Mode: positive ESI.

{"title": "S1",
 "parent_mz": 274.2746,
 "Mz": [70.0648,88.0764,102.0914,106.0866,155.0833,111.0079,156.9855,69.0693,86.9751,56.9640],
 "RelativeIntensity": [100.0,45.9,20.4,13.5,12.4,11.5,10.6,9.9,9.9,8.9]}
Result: Ion C16H36NO2+, likely [M+H]+ of C16H35NO2; structure open. Eluted at 491 s.
Annotated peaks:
106.0866: C4H12NO2+
102.0914: C5H12NO+
88.0764: C4H10NO+
70.0648: C4H8N+
69.0693: C5H9+
Ranked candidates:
32% Lauryldiethanolamine, CCCCCCCCCCCCN(CCO)CCO as [M+H]+
14% Palmitic acid, CCCCCCCCCCCCCCCC(=O)O as [M+NH4]+
3% Ethyl myristate, CCCCCCCCCCCCCC(=O)OCC as [M+NH4]+
51% none of these

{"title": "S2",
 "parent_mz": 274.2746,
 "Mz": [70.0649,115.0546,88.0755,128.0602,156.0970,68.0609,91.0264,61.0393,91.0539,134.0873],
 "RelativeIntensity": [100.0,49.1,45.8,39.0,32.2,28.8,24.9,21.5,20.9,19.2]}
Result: Best ion formula, uncertain: C16H36NO2+. Eluted at 491 s.

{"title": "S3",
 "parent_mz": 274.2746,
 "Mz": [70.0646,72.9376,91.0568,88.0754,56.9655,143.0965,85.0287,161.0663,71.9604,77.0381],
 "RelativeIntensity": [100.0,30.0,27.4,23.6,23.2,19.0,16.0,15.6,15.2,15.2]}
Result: Best ion formula, uncertain: C16H36NO2+. Eluted at 494 s.

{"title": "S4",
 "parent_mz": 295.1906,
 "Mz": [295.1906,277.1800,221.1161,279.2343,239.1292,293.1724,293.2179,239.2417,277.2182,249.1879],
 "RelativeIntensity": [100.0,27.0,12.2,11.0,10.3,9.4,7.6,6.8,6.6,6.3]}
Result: Best ion formula, uncertain: C17H27O4+. Eluted at 540 s.

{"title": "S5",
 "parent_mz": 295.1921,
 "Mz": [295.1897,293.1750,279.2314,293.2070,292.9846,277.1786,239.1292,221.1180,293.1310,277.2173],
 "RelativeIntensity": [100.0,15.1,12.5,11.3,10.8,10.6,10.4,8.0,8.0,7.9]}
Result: Best ion formula, uncertain: C17H27O4+. This scan alone may not settle the call. Eluted at 548 s.

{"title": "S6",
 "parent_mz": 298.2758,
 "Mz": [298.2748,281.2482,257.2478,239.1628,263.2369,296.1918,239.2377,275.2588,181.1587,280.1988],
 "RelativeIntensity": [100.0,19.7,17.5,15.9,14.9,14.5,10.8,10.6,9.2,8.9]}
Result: Composition C18H36NO2+; not identified further. Eluted at 567 s.

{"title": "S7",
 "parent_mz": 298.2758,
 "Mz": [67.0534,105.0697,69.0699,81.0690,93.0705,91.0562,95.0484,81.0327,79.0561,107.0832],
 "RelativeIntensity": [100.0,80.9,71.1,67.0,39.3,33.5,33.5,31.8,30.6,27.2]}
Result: Best ion formula, uncertain: C18H36NO2+. Eluted at 567 s.

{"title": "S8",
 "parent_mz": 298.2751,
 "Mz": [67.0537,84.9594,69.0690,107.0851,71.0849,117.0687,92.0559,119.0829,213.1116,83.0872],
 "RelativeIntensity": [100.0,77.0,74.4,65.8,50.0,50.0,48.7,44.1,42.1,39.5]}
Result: A weak lead: FA 18:2, C18H32O2, [M+NH4]+. Some main peaks are unassigned, so the spectrum may be mixed. Eluted at 569 s.

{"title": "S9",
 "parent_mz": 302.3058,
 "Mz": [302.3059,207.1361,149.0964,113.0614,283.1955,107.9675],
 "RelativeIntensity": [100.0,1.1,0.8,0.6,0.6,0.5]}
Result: Composition C18H40NO2+; not identified further. This scan alone may not settle the call. Eluted at 578 s.

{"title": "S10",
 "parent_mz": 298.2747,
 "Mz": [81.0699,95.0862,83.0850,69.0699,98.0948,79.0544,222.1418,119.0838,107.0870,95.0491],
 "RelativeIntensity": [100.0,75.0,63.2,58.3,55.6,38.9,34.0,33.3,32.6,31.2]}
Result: Composition C18H36NO2+; not identified further. Some main peaks are unassigned, so the spectrum may be mixed. Eluted at 583 s.

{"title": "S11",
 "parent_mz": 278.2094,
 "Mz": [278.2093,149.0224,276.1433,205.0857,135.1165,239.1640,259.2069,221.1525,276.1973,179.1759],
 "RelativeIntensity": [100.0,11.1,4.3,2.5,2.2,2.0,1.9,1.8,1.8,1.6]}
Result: Best ion formula, uncertain: C15H29NNaO2+. Another ion of the same compound would help confirm this. Eluted at 585 s.

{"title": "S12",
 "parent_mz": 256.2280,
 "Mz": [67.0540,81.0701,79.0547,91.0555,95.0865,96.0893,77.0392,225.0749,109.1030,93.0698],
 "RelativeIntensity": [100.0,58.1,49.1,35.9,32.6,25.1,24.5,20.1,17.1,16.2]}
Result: Best ion formula, uncertain: C15H30NO2+. Eluted at 589 s.
Annotated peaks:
95.0865: C7H11+
93.0698: C7H9+
81.0701: C6H9+
79.0547: C6H7+
77.0392: C6H5+
67.0540: C5H7+

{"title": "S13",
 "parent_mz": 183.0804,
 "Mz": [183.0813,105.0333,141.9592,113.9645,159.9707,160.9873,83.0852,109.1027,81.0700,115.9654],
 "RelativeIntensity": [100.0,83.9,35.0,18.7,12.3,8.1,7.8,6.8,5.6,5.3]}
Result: [M+H]+ of C13H10O; best candidate, uncertain: Benzophenone, O=C(c1ccccc1)c1ccccc1. Eluted at 591 s.
Annotated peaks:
183.0813: C13H11O+ precursor
105.0333: C7H5O+
Ranked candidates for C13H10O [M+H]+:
56% Benzophenone, O=C(c1ccccc1)c1ccccc1
44% none of these

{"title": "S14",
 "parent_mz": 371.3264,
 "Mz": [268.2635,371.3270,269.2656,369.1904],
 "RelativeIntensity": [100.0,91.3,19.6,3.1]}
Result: Best ion formula, uncertain: C21H43N2O3+. This scan alone may not settle the call. Eluted at 592 s.
Annotated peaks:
371.3270: C21H43N2O3+ precursor
268.2635: C17H34NO+

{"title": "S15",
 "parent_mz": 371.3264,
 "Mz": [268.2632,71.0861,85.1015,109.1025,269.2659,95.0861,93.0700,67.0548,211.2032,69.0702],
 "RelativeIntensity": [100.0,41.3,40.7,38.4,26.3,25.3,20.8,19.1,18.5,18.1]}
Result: Best ion formula, uncertain: C21H43N2O3+. Eluted at 592 s.
Annotated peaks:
268.2632: C17H34NO+
95.0861: C7H11+
93.0700: C7H9+
85.1015: C6H13+
71.0861: C5H11+
69.0702: C5H9+
67.0548: C5H7+

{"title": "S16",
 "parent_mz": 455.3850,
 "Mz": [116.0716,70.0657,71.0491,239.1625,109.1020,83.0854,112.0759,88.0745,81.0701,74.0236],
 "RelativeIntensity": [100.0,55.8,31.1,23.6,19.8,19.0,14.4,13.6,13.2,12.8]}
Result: Best ion formula, uncertain: C26H51N2O4+. Class: Carboxylic acids and derivatives. Eluted at 595 s.
Annotated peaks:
116.0716: C5H10NO2+
112.0759: C6H10NO+
109.1020: C8H13+
83.0854: C6H11+
81.0701: C6H9+
74.0236: C2H4NO2+
71.0491: C4H7O+
70.0657: C4H8N+

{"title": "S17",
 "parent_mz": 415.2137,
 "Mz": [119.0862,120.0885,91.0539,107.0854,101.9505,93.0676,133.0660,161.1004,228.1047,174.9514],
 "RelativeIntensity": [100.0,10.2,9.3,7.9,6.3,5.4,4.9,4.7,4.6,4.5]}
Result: Best ion formula, uncertain: C24H31O6+. Eluted at 605 s.
Annotated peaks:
119.0862: C9H11+
107.0854: C8H11+
91.0539: C7H7+

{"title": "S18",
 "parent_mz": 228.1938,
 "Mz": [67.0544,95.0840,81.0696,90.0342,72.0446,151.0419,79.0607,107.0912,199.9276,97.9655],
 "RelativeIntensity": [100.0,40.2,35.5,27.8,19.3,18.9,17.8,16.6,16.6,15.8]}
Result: Best ion formula, uncertain: C13H26NO2+. This scan alone may not settle the call. Some main peaks are unassigned, so the spectrum may be mixed. Eluted at 629 s.

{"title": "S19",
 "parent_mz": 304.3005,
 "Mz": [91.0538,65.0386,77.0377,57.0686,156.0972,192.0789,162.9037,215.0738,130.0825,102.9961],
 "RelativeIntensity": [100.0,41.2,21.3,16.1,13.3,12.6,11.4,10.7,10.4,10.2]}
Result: Best ion formula, uncertain: C21H38N+. Eluted at 631 s.
Annotated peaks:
91.0538: C7H7+
77.0377: C6H5+
65.0386: C5H5+

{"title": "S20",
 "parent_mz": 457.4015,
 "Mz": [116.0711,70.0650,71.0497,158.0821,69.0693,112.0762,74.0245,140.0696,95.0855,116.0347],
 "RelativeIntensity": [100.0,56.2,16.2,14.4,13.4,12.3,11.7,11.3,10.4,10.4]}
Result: Best ion formula, uncertain: C26H53N2O4+. Eluted at 648 s.
Annotated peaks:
158.0821: C7H12NO3+
116.0711: C5H10NO2+
116.0347: C4H6NO3+
112.0762: C6H10NO+
95.0855: C7H11+
74.0245: C2H4NO2+
71.0497: C4H7O+
70.0650: C4H8N+
69.0693: C5H9+

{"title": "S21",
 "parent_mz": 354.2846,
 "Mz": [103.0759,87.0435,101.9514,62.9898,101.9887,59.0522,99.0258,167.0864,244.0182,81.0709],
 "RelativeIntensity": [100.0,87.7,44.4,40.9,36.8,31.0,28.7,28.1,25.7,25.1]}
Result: Best ion formula, uncertain: C17H40NO6+. This spectrum alone may not be enough to confirm it. Some main peaks are unassigned, so the spectrum may be mixed. Eluted at 651 s.

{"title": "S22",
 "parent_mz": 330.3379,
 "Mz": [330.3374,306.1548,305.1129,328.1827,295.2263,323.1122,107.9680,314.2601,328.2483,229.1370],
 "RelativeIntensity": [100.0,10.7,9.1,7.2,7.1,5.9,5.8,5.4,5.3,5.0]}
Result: Best ion formula, uncertain: C20H44NO2+. This scan alone may not settle the call. Eluted at 660 s.

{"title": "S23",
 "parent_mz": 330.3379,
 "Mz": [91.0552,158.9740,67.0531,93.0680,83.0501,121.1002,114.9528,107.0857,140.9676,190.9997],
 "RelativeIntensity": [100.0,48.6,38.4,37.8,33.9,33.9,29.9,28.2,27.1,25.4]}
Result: Best ion formula, uncertain: C20H44NO2+. This scan alone may not settle the call. Some main peaks are unassigned, so the spectrum may be mixed. Eluted at 661 s.

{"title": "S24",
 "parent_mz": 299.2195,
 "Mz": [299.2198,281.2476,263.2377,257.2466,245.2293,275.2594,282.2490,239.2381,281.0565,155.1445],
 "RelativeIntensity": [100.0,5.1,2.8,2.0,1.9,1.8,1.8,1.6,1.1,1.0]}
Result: Best ion formula, uncertain: C15H32NaO4+. Another ion of the same compound would help confirm this. Eluted at 662 s.

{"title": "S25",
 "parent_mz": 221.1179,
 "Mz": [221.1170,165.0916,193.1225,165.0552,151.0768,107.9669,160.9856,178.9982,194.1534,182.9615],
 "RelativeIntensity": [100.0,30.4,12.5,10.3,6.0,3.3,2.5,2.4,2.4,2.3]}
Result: Best ion formula, uncertain: C13H17O3+. Eluted at 689 s.
Annotated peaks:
221.1170: C13H17O3+ precursor
193.1225: C12H17O2+
165.0916: C10H13O2+
165.0552: C9H9O3+
Ranked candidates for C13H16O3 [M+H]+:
20% (2-methoxy-4-prop-2-enylphenyl) propanoate, C=CCc1ccc(OC(=O)CC)c(OC)c1
12% 4-(2,4,5-trimethyl-3,6-dioxocyclohexa-1,4-dien-1-yl)butanal, CC1=C(C)C(=O)C(CCCC=O)=C(C)C1=O
3% 8-methoxy-4,4-dimethyl-2,3-dihydrochromene-6-carbaldehyde, COc1cc(C=O)cc2c1OCCC2(C)C
65% none of these

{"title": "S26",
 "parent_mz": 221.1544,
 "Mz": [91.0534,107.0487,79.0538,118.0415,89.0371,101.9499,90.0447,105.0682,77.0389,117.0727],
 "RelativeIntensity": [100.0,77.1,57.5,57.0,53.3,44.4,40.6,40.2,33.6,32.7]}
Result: Composition C14H21O2+; not identified further. Eluted at 698 s.

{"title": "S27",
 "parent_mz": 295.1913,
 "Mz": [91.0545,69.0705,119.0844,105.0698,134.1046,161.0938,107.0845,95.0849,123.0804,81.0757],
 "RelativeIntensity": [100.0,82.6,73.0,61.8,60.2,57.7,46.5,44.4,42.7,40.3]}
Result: Composition C17H27O4+; not identified further. Eluted at 699 s.

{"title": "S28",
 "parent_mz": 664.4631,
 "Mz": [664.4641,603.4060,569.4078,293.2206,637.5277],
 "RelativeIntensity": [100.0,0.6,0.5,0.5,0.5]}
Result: Composition C34H66NO11+; not identified further. This scan alone may not settle the call. Eluted at 732 s.

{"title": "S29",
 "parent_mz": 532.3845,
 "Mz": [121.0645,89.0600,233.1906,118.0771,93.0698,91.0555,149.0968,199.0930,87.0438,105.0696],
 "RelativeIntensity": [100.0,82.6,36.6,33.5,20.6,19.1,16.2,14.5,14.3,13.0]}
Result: Best ion formula, uncertain: C28H54NO8+. Eluted at 740 s.
Annotated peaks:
233.1906: C16H25O+
149.0968: C10H13O+
121.0645: C8H9O+
118.0771: C9H10+•
105.0696: C8H9+
93.0698: C7H9+
87.0438: C4H7O2+
Ranked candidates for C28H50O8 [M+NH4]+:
29% CC(C)(C)CC(C)(C)c1ccc(OCCOCCOCCOCCOCCOCCOCCO)cc1
71% none of these

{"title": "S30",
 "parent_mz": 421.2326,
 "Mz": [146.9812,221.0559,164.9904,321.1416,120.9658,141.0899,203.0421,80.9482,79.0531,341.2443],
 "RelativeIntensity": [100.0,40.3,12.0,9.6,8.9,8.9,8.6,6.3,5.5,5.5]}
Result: [M+Na]+ of C18H39O7P; best candidate, uncertain: Tri(butoxyethyl)phosphate, CCCCOCCOP(=O)(OCCOCCCC)OCCOCCCC. Class: Organic phosphoric acids and derivatives. Eluted at 754 s.
Annotated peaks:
341.2443: C16H38O5P+
221.0559: C6H15NaO5P+
146.9812: C2H5NaO4P+
Ranked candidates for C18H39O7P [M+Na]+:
68% Tri(butoxyethyl)phosphate, CCCCOCCOP(=O)(OCCOCCCC)OCCOCCCC
32% none of these

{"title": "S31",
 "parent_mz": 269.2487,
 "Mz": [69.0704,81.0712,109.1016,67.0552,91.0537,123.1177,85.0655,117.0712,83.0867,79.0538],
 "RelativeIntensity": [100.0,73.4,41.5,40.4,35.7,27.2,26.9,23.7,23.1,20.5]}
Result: Best ion formula, uncertain: C17H33O2+. Eluted at 762 s.
Annotated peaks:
123.1177: C9H15+
109.1016: C8H13+
91.0537: C7H7+
85.0655: C5H9O+
79.0538: C6H7+
69.0704: C5H9+
67.0552: C5H7+

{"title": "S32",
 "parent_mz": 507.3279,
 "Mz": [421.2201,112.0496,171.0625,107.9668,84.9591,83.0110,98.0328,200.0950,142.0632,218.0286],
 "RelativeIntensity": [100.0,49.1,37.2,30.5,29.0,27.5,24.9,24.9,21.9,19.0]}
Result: Best ion formula, uncertain: C29H47O7+. This scan alone may not settle the call. Some main peaks are unassigned, so the spectrum may be mixed. Eluted at 802 s.

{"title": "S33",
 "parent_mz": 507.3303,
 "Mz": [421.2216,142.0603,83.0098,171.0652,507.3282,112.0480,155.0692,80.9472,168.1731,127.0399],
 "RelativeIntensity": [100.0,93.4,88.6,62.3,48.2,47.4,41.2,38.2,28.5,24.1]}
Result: Best ion formula, uncertain: C29H47O7+. This scan alone may not settle the call. Some main peaks are unassigned, so the spectrum may be mixed. Eluted at 805 s.

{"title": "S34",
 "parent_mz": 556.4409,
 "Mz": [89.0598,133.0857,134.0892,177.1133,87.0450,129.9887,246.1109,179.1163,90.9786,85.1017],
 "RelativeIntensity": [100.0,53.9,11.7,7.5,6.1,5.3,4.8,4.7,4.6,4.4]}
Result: Ion C28H62NO9+, likely [M+NH4]+ of C28H58O9; structure open. Eluted at 818 s.
Annotated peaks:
133.0857: C6H13O3+
89.0598: C4H9O2+
87.0450: C4H7O2+
85.1017: C6H13+
Ranked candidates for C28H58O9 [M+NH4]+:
50% Octaethylene glycol monododecyl ether, CCCCCCCCCCCCOCCOCCOCCOCCOCCOCCOCCOCCO
50% none of these

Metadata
Mass spectrometer: impact
Run type: blank
Method: RP UPLC C18, Bruker impact II qTOF
Project: qTOF data for P. camemberti grown with E. coli or P. psychrophila
